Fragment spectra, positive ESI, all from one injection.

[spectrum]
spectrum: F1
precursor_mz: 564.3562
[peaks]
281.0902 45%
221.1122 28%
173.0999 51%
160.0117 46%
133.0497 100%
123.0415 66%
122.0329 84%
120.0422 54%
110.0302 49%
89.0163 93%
Small ions: 133.0497 C5H9O4+. No confident formula. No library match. Eluted at 2.5 min.

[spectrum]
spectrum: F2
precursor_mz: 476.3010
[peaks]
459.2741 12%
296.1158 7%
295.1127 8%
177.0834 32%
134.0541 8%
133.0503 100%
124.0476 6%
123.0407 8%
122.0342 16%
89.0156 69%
Best ion formula, uncertain: C27H42NO6+. This scan alone may not settle the call. Eluted at 2.4 min.

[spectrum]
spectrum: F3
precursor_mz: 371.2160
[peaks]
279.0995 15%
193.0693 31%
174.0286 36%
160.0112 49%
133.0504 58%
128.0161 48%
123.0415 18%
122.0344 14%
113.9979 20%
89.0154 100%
Small ions: 133.0504 C6H5N4+, 122.0344 C5H4N3O+. No confident formula. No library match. Eluted at 2.3 min.

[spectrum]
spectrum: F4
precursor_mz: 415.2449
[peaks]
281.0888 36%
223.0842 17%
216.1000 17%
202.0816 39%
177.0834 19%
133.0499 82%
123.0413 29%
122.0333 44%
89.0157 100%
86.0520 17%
Small ions: 133.0499 C5H9O4+. No confident formula. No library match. Eluted at 2.4 min.

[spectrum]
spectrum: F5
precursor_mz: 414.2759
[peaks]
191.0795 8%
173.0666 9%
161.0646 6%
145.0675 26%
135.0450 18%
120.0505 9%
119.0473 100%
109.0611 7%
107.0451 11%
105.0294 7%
Tentative formulas, best first: C24H36N3O3+ (36% of fragment height). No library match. Eluted at 3.2 min.

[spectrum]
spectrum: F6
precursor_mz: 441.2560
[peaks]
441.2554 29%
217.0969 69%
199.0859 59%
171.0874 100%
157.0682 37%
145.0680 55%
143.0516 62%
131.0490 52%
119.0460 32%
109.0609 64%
Small ions: 171.0874 C6H11N4O2+. No confident formula. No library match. Eluted at 3.3 min.

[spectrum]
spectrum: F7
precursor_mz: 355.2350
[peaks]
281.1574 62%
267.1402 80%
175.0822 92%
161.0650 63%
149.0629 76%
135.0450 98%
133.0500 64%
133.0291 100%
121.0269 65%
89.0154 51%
Small ions: 133.0500 C5H9O4+. No confident formula. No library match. Eluted at 3.0 min.

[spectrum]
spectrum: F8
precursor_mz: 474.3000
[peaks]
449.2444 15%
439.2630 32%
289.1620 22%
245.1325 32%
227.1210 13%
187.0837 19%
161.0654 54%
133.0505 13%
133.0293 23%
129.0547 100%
Mass differences fit H2O + NH3 to 439.2630. Small ions: 133.0505 C6H5N4+, 129.0547 C6H9O3+. No confident formula. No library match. Eluted at 2.8 min.

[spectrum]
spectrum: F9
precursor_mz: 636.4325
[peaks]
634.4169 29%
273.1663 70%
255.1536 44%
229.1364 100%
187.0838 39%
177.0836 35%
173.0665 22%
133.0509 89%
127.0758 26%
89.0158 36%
Small ions: 133.0509 C6H5N4+, 127.0758 C7H11O2+. No confident formula. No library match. Eluted at 3.1 min.

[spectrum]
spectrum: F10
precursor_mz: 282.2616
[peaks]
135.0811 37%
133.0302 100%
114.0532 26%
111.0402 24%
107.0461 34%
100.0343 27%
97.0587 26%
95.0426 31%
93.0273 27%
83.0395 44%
No confident formula. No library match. Eluted at 3.9 min.

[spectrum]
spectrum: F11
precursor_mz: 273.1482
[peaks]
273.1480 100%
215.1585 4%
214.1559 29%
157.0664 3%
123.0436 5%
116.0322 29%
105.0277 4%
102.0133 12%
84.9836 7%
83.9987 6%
Small ions: 123.0436 C7H7O2+. No confident formula. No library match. Eluted at 2.5 min.

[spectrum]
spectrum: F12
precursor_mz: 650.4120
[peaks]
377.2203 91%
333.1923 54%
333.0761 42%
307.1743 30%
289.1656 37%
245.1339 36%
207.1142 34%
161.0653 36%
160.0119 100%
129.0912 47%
Small ions: 129.0912 C7H13O2+. No confident formula. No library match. Eluted at 3.0 min.

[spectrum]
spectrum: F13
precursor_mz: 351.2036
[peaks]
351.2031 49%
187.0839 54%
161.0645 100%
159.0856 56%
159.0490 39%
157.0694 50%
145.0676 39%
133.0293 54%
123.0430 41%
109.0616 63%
No confident formula. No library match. Eluted at 2.8 min.

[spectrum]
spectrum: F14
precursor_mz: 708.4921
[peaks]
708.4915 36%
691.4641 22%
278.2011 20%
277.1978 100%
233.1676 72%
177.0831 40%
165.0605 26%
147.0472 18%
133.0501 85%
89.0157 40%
Mass differences fit NH3 to 691.4641. No confident formula. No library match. Eluted at 3.5 min.

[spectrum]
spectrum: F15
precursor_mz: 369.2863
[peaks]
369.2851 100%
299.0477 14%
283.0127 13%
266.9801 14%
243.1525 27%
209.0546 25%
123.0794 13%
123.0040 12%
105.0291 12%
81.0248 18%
No confident formula. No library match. Eluted at 4.0 min.

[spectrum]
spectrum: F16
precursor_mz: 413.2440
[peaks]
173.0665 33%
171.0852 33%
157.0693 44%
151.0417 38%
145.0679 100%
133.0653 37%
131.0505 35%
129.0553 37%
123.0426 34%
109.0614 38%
Best ion formula, uncertain: C24H33N2O4+. Much of the strong signal is not assigned to this ion. Eluted at 2.9 min.

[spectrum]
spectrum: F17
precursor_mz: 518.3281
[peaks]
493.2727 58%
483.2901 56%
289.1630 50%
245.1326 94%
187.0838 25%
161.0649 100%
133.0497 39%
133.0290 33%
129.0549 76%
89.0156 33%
Mass differences fit H2O + NH3 to 483.2901. Small ions: 133.0497 C5H9O4+, 129.0549 C6H9O3+. No confident formula. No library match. Eluted at 2.8 min.

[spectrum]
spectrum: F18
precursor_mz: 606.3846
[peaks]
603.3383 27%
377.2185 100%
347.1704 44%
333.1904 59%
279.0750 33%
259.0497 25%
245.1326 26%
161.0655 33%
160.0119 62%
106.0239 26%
No confident formula. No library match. Eluted at 3.0 min.

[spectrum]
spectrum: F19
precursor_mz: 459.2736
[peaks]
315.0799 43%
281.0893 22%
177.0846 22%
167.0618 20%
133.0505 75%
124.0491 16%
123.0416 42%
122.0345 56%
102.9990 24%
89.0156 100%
Small ions: 133.0505 C6H5N4+, 122.0345 C5H4N3O+. No confident formula. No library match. Eluted at 2.4 min.

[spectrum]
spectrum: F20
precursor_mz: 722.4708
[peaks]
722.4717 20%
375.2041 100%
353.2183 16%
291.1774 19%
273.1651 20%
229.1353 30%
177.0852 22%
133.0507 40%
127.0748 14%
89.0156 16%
Small ions: 133.0507 C6H5N4+. No confident formula. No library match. Eluted at 3.1 min.

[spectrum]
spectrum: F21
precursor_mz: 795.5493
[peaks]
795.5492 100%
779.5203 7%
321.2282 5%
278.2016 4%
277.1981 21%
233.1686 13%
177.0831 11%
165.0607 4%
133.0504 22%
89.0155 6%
Small ions: 133.0504 C6H5N4+. No confident formula. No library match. Eluted at 3.4 min.

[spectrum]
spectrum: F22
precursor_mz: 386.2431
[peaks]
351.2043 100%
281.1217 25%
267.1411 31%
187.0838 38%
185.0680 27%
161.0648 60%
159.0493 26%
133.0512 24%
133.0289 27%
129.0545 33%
Mass differences fit H2O + NH3 to 351.2043. Small ions: 133.0512 C6H5N4+, 129.0545 C6H9O3+. No confident formula. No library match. Eluted at 2.8 min.

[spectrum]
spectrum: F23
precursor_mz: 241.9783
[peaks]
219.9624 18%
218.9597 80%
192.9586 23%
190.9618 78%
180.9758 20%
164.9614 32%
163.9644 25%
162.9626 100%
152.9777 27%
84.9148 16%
Likely inorganic or metal-containing ion. Eluted at 0.2 min.

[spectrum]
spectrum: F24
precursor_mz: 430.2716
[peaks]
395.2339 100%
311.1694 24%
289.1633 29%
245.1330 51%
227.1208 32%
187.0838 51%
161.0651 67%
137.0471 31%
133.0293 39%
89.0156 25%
Mass differences fit H2O + NH3 to 395.2339. No confident formula. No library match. Eluted at 2.8 min.

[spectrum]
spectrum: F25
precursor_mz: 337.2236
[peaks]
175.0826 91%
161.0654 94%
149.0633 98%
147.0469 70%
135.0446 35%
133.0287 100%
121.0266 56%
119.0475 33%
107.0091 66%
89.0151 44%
No confident formula. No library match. Eluted at 3.0 min.

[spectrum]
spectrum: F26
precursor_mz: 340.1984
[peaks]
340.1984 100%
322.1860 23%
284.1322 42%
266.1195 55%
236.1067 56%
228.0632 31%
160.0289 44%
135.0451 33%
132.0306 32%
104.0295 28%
Mass differences fit H2O to 322.1860. No confident formula. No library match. Eluted at 2.7 min.

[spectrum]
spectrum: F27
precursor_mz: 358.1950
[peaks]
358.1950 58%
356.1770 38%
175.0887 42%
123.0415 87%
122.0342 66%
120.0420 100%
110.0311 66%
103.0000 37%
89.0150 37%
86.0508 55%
No confident formula. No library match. Eluted at 2.3 min.

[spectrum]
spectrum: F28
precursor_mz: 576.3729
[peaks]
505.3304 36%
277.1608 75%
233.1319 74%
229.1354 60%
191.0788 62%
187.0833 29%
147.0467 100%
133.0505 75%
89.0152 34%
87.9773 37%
Small ions: 133.0505 C6H5N4+. No confident formula. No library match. Eluted at 3.1 min.

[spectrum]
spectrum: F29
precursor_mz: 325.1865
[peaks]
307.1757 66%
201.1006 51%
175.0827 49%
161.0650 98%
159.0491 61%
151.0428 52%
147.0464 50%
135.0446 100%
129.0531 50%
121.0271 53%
Mass differences fit H2O to 307.1757. No confident formula. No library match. Eluted at 2.8 min.

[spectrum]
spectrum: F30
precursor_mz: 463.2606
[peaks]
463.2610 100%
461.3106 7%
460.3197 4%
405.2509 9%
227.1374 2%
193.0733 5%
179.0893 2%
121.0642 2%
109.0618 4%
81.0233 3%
No confident formula. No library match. Eluted at 3.5 min.

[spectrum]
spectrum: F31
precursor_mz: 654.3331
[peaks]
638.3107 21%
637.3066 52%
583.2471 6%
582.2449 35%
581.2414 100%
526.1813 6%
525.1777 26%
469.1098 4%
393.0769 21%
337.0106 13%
Best ion formula, uncertain: C33H54NO8P2+. The call may need more than this one scan. Eluted at 3.9 min.
Peaks:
  581.2414 C29H43O8P2+ loss of C4H11N
  637.3066 C33H51O8P2+ loss of NH3
Structure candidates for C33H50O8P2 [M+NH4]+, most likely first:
  CC(C)(C)c1ccc(OP2(=O)OCC3(CO2)COP(=O)(Oc2ccc(C(C)(C)C)cc2C(C)(C)C)OC3)c(C(C)(C)C)c1: 34%
  other: 66%

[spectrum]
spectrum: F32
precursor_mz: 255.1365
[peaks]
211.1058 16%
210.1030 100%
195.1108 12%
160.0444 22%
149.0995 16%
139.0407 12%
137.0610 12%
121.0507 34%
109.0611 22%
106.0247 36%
Small ions: 121.0507 C5H5N4+. No confident formula. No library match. Eluted at 3.0 min.

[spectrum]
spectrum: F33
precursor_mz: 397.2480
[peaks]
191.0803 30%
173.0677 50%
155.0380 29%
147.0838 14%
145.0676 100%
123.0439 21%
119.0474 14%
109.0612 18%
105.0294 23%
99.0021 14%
Small ions: 123.0439 C7H7O2+. No confident formula. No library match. Eluted at 3.2 min.

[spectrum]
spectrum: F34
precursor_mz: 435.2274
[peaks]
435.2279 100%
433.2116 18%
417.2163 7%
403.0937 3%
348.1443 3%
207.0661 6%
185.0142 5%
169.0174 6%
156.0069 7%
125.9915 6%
Mass differences fit H2O to 417.2163. No confident formula. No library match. Eluted at 3.1 min.

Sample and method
Source: Pseudo-nitzschia multistriata
MS platform: impact HD
Extract: methanol; C18 solid phase extraction
Material: culture supernatant (exometabolome)
Title: Pseudo-nitzschia multistriata
